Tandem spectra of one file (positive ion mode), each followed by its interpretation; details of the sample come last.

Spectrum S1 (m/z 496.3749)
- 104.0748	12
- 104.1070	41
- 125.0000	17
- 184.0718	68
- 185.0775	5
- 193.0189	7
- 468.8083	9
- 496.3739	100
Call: Ion formula probably C25H55NO6P+. Likely class: Glycerophospholipids. RT = 352 s.
Fragment ions: 496.3739 = C25H55NO6P+ precursor | 184.0718 = C5H15NO4P+ | 125.0000 = C2H6O4P+ | 104.1070 = C5H14NO+

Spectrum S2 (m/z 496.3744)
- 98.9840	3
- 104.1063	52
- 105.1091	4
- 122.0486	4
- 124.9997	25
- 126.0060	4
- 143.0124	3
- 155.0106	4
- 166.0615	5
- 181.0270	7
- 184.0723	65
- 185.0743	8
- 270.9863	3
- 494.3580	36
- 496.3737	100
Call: Likely the lipid LPC O-17:0 (C25H54NO6P, [M+H]+). RT = 362 s.
Fragment ions: 496.3737 = C25H55NO6P+ precursor | 184.0723 = C5H15NO4P+ | 166.0615 = C5H13NO3P+ | 155.0106 = C3H8O5P+ | 124.9997 = C2H6O4P+ | 104.1063 = C5H14NO+ | 98.9840 = H4O4P+

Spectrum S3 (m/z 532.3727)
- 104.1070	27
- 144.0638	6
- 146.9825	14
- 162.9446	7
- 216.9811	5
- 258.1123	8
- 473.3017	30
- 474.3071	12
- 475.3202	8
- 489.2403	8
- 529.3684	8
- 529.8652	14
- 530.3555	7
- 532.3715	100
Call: Ion C26H56NNaO6P+, likely [M+Na]+ of C26H56NO6P; structure open. RT = 398 s

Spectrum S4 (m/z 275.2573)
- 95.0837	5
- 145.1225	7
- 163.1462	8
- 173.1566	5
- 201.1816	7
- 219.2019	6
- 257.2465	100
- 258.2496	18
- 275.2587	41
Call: Ion formula probably C16H35O3+. Another ion of the same compound would help confirm this. RT = 492 s.
Fragment ions: 275.2587 = C16H35O3+ precursor | 257.2465 = C16H33O2+ (H2O lost) | 145.1225 = C8H17O2+

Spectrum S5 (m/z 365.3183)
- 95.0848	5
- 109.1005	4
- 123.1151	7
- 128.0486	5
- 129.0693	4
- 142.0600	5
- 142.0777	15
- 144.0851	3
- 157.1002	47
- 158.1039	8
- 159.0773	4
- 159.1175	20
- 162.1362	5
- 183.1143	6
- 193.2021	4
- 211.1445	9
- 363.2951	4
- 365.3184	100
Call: Ion formula probably C27H41+. Another ion of the same compound would help confirm this. RT = 528 s.
Fragment ions: 365.3184 = C27H41+ precursor | 157.1002 = C12H13+ | 142.0777 = C11H10+• | 129.0693 = C10H9+ | 109.1005 = C8H13+ | 95.0848 = C7H11+

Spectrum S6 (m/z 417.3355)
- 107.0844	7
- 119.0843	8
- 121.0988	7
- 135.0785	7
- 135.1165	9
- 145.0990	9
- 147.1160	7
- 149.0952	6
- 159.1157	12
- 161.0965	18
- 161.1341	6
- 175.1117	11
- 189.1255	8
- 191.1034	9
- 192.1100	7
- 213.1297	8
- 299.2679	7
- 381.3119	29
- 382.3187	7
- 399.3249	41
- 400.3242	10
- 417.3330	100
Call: Composition C27H45O3+; not identified further. RT = 529 s

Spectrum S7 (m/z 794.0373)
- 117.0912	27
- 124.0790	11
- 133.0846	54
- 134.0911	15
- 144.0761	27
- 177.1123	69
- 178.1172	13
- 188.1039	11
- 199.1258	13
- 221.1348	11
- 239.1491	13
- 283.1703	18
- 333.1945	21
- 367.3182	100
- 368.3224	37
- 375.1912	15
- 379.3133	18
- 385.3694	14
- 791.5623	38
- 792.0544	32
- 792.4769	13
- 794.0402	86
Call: Low-mass fragments fit 144.0761 C5H10N3O2+, 117.0912 C6H13O2+. RT = 534 s

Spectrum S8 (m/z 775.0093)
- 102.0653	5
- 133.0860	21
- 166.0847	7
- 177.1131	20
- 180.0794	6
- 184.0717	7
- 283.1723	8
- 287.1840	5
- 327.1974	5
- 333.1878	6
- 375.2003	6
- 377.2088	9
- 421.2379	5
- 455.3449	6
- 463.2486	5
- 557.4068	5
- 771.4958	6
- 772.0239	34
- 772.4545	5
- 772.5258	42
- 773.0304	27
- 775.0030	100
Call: Low-mass fragments fit 133.0860 C6H13O3+, 102.0653 C3H8N3O+. Often a marker: 133.0860 (polyethylene glycol unit); isomers are possible. RT = 536 s

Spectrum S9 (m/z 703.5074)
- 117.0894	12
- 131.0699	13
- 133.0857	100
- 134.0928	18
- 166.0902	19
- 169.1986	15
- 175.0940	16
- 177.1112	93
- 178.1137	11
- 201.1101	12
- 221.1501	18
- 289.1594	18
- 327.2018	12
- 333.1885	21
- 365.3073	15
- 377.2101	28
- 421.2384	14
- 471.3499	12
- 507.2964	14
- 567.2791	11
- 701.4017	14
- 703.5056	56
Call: Low-mass fragments fit 133.0857 C6H13O3+, 131.0699 C6H11O3+. Often a marker: 133.0857 (polyethylene glycol unit); isomers are possible. RT = 542 s

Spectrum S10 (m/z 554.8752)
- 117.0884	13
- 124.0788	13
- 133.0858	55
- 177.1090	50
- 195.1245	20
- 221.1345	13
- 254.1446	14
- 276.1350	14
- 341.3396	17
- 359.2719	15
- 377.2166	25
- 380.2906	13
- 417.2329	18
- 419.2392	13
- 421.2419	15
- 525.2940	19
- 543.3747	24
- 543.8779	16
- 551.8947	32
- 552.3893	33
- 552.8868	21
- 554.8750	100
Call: Low-mass fragments fit 133.0858 C6H13O3+. Often a marker: 133.0858 (polyethylene glycol unit); isomers are possible. RT = 552 s

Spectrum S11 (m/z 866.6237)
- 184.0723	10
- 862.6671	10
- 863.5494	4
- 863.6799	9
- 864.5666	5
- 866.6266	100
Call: Ion formula probably C49H89NO9P+. RT = 563 s

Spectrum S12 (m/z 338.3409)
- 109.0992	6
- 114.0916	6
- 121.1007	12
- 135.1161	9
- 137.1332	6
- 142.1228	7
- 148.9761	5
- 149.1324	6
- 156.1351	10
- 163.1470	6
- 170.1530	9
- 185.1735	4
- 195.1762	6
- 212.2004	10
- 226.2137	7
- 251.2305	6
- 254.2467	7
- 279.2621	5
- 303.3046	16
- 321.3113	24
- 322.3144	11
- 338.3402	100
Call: Composition C22H44NO+; not identified further. RT = 566 s

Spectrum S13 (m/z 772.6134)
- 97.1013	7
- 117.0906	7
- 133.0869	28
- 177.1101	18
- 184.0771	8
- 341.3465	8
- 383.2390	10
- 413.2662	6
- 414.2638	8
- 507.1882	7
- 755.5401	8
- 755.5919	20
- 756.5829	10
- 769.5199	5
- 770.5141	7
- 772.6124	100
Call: Ion formula probably C40H86NO12+. RT = 567 s

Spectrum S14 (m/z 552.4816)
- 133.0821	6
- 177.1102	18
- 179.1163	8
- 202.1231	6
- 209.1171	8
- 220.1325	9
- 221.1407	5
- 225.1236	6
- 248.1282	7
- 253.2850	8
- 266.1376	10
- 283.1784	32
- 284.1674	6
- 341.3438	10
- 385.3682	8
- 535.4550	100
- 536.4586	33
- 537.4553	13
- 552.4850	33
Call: Ion C30H66NO7+, likely [M+NH4]+ of C30H62O7; structure open. RT = 576 s

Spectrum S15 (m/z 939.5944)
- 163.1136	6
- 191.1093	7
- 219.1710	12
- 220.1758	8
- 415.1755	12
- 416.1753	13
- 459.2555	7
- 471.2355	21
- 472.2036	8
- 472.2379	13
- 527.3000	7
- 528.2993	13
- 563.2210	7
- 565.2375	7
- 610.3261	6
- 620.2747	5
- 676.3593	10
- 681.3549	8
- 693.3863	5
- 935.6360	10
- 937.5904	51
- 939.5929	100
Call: Ion formula probably C56H84NaO10+. This scan alone may not settle the call. RT = 605 s.
Fragment ions: 610.3261 = C37H47NaO6+• | 565.2375 = C30H38NaO9+ | 563.2210 = C30H36NaO9+ | 527.3000 = C31H43O7+ | 415.1755 = C23H27O7+ | 219.1710 = C13H24NaO+

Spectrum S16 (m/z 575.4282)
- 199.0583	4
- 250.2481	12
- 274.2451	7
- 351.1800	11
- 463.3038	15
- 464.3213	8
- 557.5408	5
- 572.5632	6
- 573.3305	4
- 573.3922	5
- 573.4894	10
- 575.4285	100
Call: Ion formula probably C33H60NaO6+. This scan alone may not settle the call. RT = 666 s

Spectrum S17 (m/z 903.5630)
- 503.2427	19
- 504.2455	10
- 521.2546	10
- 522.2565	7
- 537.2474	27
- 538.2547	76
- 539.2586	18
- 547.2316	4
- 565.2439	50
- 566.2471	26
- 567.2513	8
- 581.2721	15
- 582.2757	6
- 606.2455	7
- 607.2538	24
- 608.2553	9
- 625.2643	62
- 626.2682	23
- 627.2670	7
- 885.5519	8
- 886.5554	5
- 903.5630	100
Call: Ion C55H75N4O7+, likely [M+H]+ of C55H74N4O7; structure open. Likely class: Tetrapyrroles and derivatives. This scan alone may not settle the call. RT = 700 s.
Fragment ions: 903.5630 = C55H75N4O7+ precursor | 885.5519 = C55H73N4O6+ (H2O lost) | 625.2643 = C35H37N4O7+ | 607.2538 = C35H35N4O6+ | 606.2455 = C37H36NO7+ | 581.2721 = C34H37N4O5+ | 565.2439 = C33H33N4O5+ | 547.2316 = C33H31N4O4+ | 537.2474 = C32H33N4O4+ | 522.2565 = C29H36N3O6+ | 521.2546 = C32H33N4O3+ | 504.2455 = C29H34N3O5+
Ranked candidates for C55H74N4O7 [M+H]+: C=Cc1c(C)c2cc3nc(c4c5nc(cc6[nH]c(cc1[nH]2)c(C)c6CC)C(C)=C5C(=O)OC4(O)C(=O)OC)C(CCC(=O)OCC=C(C)CCCC(C)CCCC(C)CCCC(C)C)C3C: 0.38 | other: 0.62

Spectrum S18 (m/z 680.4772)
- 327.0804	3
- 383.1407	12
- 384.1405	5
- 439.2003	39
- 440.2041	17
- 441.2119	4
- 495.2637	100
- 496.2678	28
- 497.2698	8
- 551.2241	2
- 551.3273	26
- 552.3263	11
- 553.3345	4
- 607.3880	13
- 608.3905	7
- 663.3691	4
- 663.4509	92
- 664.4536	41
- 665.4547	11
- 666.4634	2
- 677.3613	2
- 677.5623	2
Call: [M+NH4]+ of C42H63O4P, probably Tris(2,4-di-tert-butylphenyl)phosphate, CC(C)(C)c1ccc(OP(=O)(Oc2ccc(C(C)(C)C)cc2C(C)(C)C)Oc2ccc(C(C)(C)C)cc2C(C)(C)C)c(C(C)(C)C)c1. Likely class: Organic phosphoric acids and derivatives. RT = 705 s.
Fragment ions: 663.4509 = C42H64O4P+ (NH3 lost) | 607.3880 = C38H56O4P+ (C4H11N lost) | 551.3273 = C34H48O4P+ | 495.2637 = C30H40O4P+ | 439.2003 = C26H32O4P+ | 383.1407 = C22H24O4P+
Ranked candidates for C42H63O4P [M+NH4]+: Tris(2,4-di-tert-butylphenyl)phosphate, CC(C)(C)c1ccc(OP(=O)(Oc2ccc(C(C)(C)C)cc2C(C)(C)C)Oc2ccc(C(C)(C)C)cc2C(C)(C)C)c(C(C)(C)C)c1: 0.78 | other: 0.22

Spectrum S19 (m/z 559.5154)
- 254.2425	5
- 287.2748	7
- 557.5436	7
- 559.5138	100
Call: Composition C34H68N2NaO2+; not identified further. Another ion of the same compound would help confirm this. RT = 721 s

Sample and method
Species: Alcyonacea (coral)
Instrument: maXis 4G
Study design: Extracts of coral samples and some cyanobacterial collections were profiled by LC-MS/MS for a GNPS molecular networking survey.
Preparation in this study: Extracts analysed on a maXis 4G Q-TOF mass spectrometer.
Method: maXis 4G, LC-MS/MS
Material: coral extract
Data set: SIO coral
Tags: coral
